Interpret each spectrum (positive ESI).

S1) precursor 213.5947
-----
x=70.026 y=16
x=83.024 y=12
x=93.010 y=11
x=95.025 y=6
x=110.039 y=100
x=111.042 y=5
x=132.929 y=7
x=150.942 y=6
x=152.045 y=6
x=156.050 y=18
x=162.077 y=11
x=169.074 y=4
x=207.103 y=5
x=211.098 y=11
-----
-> Formula: undetermined. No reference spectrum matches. Retention 204 s.

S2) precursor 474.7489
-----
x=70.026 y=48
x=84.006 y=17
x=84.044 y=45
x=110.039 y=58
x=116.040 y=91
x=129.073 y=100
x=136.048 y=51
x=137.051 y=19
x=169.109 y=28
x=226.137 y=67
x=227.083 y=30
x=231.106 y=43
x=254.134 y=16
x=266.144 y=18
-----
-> Low-mass fragments fit 84.044 C4H6NO+. Possible markers: 84.044 (glutamate or glutamine fragment). Formula: undetermined. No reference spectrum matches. Retention 215 s.

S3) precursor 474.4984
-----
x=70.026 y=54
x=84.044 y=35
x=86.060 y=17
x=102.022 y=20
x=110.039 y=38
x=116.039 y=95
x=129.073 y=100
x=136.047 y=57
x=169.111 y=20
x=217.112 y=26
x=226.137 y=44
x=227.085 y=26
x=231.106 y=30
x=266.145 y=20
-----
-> Low-mass fragments fit 86.060 C4H8NO+, 84.044 C4H6NO+. Possible markers: 84.044 (glutamate or glutamine fragment). Formula: undetermined. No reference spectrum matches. Retention 227 s.

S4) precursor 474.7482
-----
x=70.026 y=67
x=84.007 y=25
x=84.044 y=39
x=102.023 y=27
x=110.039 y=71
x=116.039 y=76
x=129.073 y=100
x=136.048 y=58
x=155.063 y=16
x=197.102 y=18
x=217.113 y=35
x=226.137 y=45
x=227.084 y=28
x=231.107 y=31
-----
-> Low-mass fragments fit 84.044 C4H6NO+. Possible markers: 84.044 (glutamate or glutamine fragment). Formula: undetermined. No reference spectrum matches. Retention 236 s.

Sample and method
Acquired on: impact HD
Run details: run type: blank
Data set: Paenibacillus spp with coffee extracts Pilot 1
Keywords: Paenibacillus, Coffee
Repository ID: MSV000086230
